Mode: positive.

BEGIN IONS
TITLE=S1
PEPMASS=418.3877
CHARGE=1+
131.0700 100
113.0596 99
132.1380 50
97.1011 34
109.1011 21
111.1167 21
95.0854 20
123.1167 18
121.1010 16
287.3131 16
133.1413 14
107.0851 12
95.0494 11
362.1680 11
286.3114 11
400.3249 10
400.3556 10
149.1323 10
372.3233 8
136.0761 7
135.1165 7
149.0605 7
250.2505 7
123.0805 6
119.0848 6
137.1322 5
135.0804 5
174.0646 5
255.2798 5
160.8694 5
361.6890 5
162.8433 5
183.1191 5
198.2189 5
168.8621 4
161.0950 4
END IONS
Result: Low-mass fragments fit 132.1380 C7H18NO+, 111.1167 C8H15+, 97.1011 C7H13+. Candidate ion formulas, none certain: C24H52NO4+ (84% of fragment height). tR 33.3 min.

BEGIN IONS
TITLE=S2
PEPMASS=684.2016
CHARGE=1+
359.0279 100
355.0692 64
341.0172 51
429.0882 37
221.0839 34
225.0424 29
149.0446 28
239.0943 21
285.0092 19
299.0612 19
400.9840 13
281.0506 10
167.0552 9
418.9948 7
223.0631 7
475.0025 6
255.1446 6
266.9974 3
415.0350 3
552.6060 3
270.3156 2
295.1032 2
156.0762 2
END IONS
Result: Likely siloxane background ion. tR 33.8 min.

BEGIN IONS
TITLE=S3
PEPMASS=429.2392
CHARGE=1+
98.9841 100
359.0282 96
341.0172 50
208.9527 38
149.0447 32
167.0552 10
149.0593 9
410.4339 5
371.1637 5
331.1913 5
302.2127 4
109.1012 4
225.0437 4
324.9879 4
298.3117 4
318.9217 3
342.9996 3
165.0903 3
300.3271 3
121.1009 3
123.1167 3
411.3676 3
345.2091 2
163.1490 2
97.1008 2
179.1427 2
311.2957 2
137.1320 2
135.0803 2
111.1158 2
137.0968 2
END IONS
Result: Likely siloxane background ion. tR 35.0 min.

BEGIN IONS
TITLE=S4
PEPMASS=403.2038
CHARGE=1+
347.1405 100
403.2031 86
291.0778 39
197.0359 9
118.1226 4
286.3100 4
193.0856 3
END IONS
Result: Best ion formula, uncertain: C23H32O4P+. tR 34.3 min.
Possible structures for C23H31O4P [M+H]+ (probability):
  16% Cc1cc2c(c(C(C)(C)C)c1)OP(=O)(O)Oc1c(cc(C)cc1C(C)(C)C)C2
  84% other
Peaks:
  403.2031 C23H32O4P+ precursor
  347.1405 C19H24O4P+ (C4H8 lost)
  291.0778 C15H16O4P+
  197.0359 C9H10O3P+

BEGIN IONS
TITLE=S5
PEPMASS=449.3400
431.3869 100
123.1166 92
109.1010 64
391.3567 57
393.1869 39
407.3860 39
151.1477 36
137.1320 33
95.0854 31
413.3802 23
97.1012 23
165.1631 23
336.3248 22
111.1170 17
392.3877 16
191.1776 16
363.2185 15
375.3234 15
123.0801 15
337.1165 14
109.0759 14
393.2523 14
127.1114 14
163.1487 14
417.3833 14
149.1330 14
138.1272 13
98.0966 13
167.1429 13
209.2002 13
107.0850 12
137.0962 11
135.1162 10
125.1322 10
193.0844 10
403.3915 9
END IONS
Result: Low-mass fragments fit 163.1487 C12H19+, 149.1330 C11H17+, 125.1322 C9H17+, 111.1170 C8H15+, 98.0966 C6H12N+, 97.1012 C7H13+. tR 33.8 min.

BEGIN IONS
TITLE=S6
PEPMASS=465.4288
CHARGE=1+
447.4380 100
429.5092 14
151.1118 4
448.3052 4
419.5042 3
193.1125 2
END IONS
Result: The ion is C30H57O3+. A better scan would help confirm this. Some main peaks are unassigned, so the spectrum may be mixed. tR 33.6 min.

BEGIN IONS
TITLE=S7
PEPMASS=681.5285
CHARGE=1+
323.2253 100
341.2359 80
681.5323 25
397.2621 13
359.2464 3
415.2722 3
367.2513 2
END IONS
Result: Candidate ion formulas, none certain: C37H75N2NaO5P+ (96% of fragment height). tR 33.1 min.

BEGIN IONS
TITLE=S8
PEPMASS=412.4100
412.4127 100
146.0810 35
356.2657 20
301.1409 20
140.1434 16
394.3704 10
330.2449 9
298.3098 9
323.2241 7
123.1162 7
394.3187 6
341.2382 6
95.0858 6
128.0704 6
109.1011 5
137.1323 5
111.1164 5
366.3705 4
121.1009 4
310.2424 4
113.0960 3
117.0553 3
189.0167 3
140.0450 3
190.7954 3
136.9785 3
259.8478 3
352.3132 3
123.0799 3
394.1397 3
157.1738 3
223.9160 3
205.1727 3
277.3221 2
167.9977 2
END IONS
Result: Mass differences fit C2H6O to 366.3705. Low-mass fragments fit 146.0810 C6H12NO3+, 140.1434 C9H18N+, 111.1164 C8H15+, 95.0858 C7H11+. tR 32.8 min.

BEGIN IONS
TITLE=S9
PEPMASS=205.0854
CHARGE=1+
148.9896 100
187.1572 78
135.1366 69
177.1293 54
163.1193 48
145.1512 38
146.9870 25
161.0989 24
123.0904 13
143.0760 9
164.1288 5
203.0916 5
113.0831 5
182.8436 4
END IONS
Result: The ion is C12H13O3+. A better scan would help confirm this. Some main peaks are unassigned, so the spectrum may be mixed. tR 33.7 min.

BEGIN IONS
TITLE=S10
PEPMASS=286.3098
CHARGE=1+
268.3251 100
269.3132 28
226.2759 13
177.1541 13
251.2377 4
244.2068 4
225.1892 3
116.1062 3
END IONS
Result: Best ion formula, uncertain: C18H40NO+. A better scan would help confirm this. tR 34.9 min.

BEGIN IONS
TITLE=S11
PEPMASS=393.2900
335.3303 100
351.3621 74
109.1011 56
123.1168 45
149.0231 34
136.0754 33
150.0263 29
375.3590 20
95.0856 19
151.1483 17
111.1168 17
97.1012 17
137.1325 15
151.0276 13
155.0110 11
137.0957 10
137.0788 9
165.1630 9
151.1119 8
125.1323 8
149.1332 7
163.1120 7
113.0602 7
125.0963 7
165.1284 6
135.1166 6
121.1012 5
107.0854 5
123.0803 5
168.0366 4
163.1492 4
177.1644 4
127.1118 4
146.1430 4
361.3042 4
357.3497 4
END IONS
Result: Low-mass fragments fit 151.1483 C11H19+, 149.1332 C11H17+, 137.1325 C10H17+, 125.1323 C9H17+, 121.1012 C9H13+, 111.1168 C8H15+, 97.1012 C7H13+, 95.0856 C7H11+. tR 34.8 min.

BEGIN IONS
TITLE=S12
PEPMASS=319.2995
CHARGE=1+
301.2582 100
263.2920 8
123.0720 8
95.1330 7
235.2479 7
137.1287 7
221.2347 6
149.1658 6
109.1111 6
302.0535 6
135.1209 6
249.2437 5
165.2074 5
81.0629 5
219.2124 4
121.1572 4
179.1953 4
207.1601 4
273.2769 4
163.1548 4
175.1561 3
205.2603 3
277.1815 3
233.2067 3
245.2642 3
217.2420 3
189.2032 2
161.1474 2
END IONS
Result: The ion is C22H39O+. A better scan would help confirm this. Some main peaks are unassigned, so the spectrum may be mixed. tR 34.6 min.

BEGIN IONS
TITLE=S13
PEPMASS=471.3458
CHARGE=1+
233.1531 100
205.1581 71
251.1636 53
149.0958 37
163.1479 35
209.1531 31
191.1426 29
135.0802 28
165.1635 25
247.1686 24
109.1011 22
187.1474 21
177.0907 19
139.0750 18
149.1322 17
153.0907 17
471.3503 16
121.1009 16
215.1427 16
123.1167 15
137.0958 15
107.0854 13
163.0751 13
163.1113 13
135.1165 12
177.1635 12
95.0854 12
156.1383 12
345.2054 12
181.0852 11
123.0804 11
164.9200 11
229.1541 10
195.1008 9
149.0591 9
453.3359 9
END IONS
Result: Likely formula C30H46O4 ([M+H]+, ion C30H47O4+). tR 33.5 min.
Peaks:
  471.3503 C30H47O4+ precursor
  453.3359 C30H45O3+ (H2O lost)
  345.2054 C21H29O4+
  251.1636 C15H23O3+
  247.1686 C16H23O2+
  233.1531 C15H21O2+
  215.1427 C15H19O+
  209.1531 C13H21O2+
  205.1581 C14H21O+
  195.1008 C11H15O3+
  191.1426 C13H19O+
  187.1474 C14H19+
  181.0852 C10H13O3+
  177.1635 C13H21+
  177.0907 C11H13O2+
  165.1635 C12H21+
  163.1479 C12H19+
  163.1113 C11H15O+
  163.0751 C10H11O2+
  153.0907 C9H13O2+
  149.1322 C11H17+
  149.0958 C10H13O+
  149.0591 C9H9O2+
  139.0750 C8H11O2+
  137.0958 C9H13O+
  135.1165 C10H15+
  135.0802 C9H11O+
  123.1167 C9H15+
  123.0804 C8H11O+
  121.1009 C9H13+
  109.1011 C8H13+
  107.0854 C8H11+
  95.0854 C7H11+

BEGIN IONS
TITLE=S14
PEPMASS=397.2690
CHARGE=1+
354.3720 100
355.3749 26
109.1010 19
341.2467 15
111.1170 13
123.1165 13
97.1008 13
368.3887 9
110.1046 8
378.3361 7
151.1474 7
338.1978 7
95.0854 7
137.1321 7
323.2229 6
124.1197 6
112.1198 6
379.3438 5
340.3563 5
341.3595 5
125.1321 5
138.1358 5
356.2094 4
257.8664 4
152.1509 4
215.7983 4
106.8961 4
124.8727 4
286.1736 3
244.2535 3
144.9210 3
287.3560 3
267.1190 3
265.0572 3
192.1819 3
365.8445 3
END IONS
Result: Low-mass fragments fit 125.1321 C9H17+, 111.1170 C8H15+, 97.1008 C7H13+. tR 33.0 min.

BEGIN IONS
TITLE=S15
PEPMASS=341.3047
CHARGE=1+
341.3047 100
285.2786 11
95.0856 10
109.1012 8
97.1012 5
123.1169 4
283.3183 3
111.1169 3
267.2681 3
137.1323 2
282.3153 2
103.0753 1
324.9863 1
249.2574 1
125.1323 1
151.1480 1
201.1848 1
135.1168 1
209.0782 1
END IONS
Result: Probably MG 18:0, C21H42O4, as [M+H-H2O]+. tR 33.9 min.
Peaks:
  341.3047 C21H41O3+ precursor
  285.2786 C18H37O2+ (C3H4O lost)
  267.2681 C18H35O+ (C3H6O2 lost)
  249.2574 C18H33+ (C3H8O3 lost)
  201.1848 C12H25O2+
  151.1480 C11H19+
  137.1323 C10H17+
  135.1168 C10H15+
  125.1323 C9H17+
  123.1169 C9H15+
  111.1169 C8H15+
  109.1012 C8H13+
  103.0753 C5H11O2+
  97.1012 C7H13+
  95.0856 C7H11+

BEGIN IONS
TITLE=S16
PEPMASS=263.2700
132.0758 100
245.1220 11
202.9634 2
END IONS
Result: Best ion formula, uncertain: C14H35N2O2+. A better scan would help confirm this. Some main peaks are unassigned, so the spectrum may be mixed. tR 33.5 min.

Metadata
Organism or sample type: Homo sapiens
Mass spectrometer: LTQ Orbitrap Velos
Time: 24 h
Material: primary lung fibroblasts
Method: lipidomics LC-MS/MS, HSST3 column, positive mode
Treatment: icMERS-CoV infection
Dataset: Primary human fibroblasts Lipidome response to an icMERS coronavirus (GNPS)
